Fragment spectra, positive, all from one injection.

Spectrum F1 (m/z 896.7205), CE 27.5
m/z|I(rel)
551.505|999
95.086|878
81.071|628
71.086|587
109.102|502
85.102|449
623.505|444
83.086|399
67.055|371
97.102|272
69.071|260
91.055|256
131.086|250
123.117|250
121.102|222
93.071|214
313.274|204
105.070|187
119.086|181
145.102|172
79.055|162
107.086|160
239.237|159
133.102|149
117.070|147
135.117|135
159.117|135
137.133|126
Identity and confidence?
Fragments with one fitting formula: 95.086 C7H11+, 81.071 C6H9+, 71.086 C5H11+. The spectrum may be mixed. tR 1219 s.

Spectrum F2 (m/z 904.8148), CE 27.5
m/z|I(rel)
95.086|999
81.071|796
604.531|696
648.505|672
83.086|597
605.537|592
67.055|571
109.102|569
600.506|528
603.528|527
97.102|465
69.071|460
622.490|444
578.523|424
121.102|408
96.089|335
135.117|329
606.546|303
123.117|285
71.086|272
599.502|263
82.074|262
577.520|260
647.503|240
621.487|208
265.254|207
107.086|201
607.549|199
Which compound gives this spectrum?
Tentative composition C57H108NO6+. What was isolated is the M+2 isotope of that ion. Estimated probability 0.65. The spectrum may be mixed. tR 1221 s.

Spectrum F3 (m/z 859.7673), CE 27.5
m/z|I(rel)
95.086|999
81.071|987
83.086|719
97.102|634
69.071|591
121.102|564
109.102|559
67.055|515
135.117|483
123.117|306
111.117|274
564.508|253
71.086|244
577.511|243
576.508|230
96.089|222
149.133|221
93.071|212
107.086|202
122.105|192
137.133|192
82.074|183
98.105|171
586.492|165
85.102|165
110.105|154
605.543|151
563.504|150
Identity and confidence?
Tentative composition C55H101O6+. tR 1221 s.

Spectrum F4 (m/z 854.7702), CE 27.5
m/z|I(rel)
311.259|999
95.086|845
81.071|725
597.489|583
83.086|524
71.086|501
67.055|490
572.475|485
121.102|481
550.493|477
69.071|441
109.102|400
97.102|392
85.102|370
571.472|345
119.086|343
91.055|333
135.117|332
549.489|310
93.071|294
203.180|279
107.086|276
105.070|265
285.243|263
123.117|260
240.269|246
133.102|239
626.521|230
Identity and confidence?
Fragments with one fitting formula: 95.086 C7H11+, 83.086 C6H11+, 81.071 C6H9+. tR 1221 s.

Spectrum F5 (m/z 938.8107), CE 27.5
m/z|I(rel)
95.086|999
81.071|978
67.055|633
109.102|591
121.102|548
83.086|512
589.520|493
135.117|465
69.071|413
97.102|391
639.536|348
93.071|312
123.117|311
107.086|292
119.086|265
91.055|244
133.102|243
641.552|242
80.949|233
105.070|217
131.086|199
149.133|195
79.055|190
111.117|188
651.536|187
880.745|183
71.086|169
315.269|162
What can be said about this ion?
Tentative composition C60H106NO6+. tR 1222 s.

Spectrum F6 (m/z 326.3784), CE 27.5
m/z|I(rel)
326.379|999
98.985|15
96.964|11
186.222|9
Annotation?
Tentative composition C22H48N+. tR 1223 s.

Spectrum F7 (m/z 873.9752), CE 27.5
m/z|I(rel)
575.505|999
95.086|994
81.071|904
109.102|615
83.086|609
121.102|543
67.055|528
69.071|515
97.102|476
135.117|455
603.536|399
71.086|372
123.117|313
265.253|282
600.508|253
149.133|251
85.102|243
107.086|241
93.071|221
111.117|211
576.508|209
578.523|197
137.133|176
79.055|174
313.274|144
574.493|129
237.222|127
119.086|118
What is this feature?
Fragments with one fitting formula: 109.102 C8H13+, 95.086 C7H11+, 81.071 C6H9+. The spectrum may be mixed. tR 1223 s.

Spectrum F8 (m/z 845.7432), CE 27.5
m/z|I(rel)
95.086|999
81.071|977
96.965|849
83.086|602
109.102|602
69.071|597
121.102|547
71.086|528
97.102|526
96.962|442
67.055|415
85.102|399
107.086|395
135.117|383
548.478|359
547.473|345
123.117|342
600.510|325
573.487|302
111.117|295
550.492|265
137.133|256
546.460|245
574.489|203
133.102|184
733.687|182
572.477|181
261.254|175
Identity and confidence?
Fragments with one fitting formula: 95.086 C7H11+, 83.086 C6H11+, 81.071 C6H9+. tR 1223 s.

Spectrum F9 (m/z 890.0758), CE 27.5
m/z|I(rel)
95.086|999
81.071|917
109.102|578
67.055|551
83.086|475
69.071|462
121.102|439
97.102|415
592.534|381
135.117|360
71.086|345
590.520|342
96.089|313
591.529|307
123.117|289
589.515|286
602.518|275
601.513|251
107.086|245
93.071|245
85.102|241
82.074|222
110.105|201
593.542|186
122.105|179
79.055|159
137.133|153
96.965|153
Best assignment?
Fragments with one fitting formula: 109.102 C8H13+, 95.086 C7H11+, 81.071 C6H9+. The spectrum may be mixed. tR 1224 s.

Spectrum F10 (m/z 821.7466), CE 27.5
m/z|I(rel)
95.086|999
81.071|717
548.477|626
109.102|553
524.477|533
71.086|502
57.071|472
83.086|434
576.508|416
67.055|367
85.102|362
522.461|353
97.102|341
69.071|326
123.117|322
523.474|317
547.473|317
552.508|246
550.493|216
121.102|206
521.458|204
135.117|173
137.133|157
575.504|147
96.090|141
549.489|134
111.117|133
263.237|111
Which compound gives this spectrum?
Tentative composition C51H98NO6+. tR 1226 s.

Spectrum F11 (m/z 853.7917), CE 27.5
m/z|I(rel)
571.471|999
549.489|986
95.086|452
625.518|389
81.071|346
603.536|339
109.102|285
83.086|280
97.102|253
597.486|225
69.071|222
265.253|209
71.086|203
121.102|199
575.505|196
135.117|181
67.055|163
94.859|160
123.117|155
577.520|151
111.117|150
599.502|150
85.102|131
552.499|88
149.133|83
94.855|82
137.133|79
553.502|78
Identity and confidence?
Fragments with one fitting formula: 109.102 C8H13+, 95.086 C7H11+, 81.071 C6H9+. The spectrum may be mixed. tR 1227 s.

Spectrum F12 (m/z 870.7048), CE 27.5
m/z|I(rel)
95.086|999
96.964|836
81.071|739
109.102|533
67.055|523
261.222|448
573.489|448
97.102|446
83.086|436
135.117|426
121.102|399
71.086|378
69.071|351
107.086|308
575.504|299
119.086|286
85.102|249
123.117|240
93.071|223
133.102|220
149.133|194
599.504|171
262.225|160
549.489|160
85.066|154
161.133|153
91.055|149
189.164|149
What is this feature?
Fragments with one fitting formula: 109.102 C8H13+, 95.086 C7H11+, 81.071 C6H9+. tR 1227 s.

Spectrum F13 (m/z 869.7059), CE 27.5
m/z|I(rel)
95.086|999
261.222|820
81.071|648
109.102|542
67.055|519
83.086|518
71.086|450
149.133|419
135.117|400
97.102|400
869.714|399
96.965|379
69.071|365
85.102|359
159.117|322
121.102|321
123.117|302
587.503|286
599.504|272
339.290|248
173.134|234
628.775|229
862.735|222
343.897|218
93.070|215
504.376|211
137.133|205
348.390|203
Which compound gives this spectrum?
Fragments with one fitting formula: 109.102 C8H13+, 95.086 C7H11+, 81.071 C6H9+. tR 1228 s.

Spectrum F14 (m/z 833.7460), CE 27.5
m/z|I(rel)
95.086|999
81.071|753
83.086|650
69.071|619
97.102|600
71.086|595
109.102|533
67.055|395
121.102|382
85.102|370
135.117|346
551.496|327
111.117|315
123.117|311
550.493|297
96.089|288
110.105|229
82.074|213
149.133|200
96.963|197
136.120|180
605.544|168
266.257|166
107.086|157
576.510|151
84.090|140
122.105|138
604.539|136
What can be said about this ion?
Fragments with one fitting formula: 95.086 C7H11+, 83.086 C6H11+, 81.071 C6H9+. tR 1229 s.

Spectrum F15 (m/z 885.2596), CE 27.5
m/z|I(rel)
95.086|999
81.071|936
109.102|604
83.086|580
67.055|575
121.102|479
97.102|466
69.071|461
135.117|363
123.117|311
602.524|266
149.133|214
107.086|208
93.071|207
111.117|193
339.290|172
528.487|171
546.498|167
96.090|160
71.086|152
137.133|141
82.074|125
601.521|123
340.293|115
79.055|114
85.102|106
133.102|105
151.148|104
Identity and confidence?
Fragments with one fitting formula: 109.102 C8H13+, 95.086 C7H11+, 81.071 C6H9+. The spectrum may be mixed. tR 1229 s.

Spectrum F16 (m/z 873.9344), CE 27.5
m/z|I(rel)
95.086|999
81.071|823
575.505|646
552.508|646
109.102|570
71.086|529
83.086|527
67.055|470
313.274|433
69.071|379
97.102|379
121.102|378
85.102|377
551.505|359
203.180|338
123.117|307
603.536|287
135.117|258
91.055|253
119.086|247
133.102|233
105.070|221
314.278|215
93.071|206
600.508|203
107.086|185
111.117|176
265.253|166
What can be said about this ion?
Fragments with one fitting formula: 109.102 C8H13+, 95.086 C7H11+, 81.071 C6H9+. The spectrum may be mixed. tR 1229 s.

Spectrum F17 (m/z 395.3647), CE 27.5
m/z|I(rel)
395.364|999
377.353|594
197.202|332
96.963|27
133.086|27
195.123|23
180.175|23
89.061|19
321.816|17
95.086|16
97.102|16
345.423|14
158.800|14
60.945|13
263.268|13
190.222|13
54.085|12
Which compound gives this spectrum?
Tentative composition C24H47N2O2+. Estimated probability 0.78. tR 1229 s.
Ranked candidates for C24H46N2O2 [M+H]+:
- 1,14-diazacyclohexacosane-2,15-dione, O=C1CCCCCCCCCCCNC(=O)CCCCCCCCCCCN1 (35%)
- other (65%)

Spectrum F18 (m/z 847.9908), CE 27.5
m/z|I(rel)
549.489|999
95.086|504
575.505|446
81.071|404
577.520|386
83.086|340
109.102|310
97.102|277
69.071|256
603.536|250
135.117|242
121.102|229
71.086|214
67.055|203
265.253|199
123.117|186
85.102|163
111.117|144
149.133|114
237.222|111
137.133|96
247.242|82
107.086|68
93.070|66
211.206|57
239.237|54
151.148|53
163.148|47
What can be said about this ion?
Fragments with one fitting formula: 95.086 C7H11+, 83.086 C6H11+, 81.071 C6H9+. The spectrum may be mixed. tR 1231 s.

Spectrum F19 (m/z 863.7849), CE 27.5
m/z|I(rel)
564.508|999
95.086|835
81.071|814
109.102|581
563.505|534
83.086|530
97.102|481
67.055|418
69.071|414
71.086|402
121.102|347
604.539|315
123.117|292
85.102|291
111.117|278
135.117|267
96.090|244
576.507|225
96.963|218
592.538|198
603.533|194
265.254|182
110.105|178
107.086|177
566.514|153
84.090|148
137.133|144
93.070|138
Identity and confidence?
Ion formula C53H103N2O6+; adduct and structure open. This ion alone may not settle the call. Estimated probability 0.97. tR 1231 s.

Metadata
Organism or sample type: Homo sapiens
Acquired on: Thermo Q Exactive Orbitrap
Sample: material: adipose tissue; extract: hexane phase (neutral lipids); clinical group: healthy; chromatography: Reversed phase; Thermo Accucore C18 (150 x 2.1mm,2.6um); sample source: Abdominal WAT; extraction phase: HEX
Data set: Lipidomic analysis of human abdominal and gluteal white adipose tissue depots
